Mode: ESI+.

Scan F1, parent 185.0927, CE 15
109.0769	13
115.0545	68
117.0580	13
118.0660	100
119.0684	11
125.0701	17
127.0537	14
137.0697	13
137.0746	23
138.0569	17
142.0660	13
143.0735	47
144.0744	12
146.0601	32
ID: Ion formula probably C8H13N2O3+. Another ion of the same compound would help confirm this. Some main peaks are unassigned, so the spectrum may be mixed. RT = 7.2 min

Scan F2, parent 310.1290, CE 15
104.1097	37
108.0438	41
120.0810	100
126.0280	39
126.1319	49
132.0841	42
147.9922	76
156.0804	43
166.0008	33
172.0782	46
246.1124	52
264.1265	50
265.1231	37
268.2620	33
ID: Ion formula probably C15H20NO6+. This scan alone may not settle the call. Some main peaks are unassigned, so the spectrum may be mixed. RT = 8.2 min

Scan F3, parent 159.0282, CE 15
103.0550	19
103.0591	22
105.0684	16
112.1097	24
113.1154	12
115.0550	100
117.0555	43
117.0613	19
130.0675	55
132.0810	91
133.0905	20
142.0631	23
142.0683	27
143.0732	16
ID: Not annotated. RT = 6.8 min

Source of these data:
Instrument: Waters SYNAPT G2-S
